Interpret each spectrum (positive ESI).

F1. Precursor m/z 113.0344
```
53.0025   2% <C3HO+>
67.0543   4%
68.0496   2%
69.0335   51%
70.0287   42% <C3H4NO+>
70.0651   2%
95.0239   3% <C4H3N2O+>
96.0078   24% <C4H2NO2+>
96.0442   3%
113.0344   100% <C4H5N2O2+ (precursor)>
```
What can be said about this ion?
Composition C4H5N2O2+; not identified further. Class: Diazines. RT = 429 s

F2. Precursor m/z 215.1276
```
67.0543   39% <C5H7+>
69.0698   25% <C5H9+>
72.0804   40%
81.0698   47% <C6H9+>
95.0854   100% <C7H11+>
105.0697   22% <C8H9+>
109.1010   33% <C8H13+>
133.1009   28% <C10H13+>
158.9875   42%
204.9395   22%
```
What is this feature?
Likely formula C11H18O4 ([M+H]+, ion C11H19O4+). RT = 429 s

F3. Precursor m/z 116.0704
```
56.9650   3%
60.0446   6% <C2H6NO+>
70.0286   3%
70.0651   100% <C4H8N+>
71.0491   4% <C4H7O+>
74.0600   7% <C3H8NO+>
74.9376   8%
88.0756   6% <C4H10NO+>
98.0599   4% <C5H8NO+>
116.0705   35% <C5H10NO2+ (precursor)>
```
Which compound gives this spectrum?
Likely formula C5H9NO2 ([M+H]+, ion C5H10NO2+). RT = 430 s.
Structure candidates for C5H9NO2 [M+H]+, most likely first: Proline, O=C(O)C1CCCN1 0.23 | 4-iminopentanoic acid, CC(=N)CCC(=O)O 0.06 | other 0.71

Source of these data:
Species: Mus musculus
Mass spectrometer: Q Exactive
Study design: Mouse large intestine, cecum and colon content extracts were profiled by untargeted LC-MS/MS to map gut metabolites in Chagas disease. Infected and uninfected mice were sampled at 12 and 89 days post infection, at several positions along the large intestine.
Material: large intestine tissue
Setting: 7.5 cm from anus
Treatment: uninfected control
Method: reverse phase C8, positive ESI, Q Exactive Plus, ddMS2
Health: healthy
Time: 89 days post infection
Data set: Mice GIMap Large-Intestine Positive
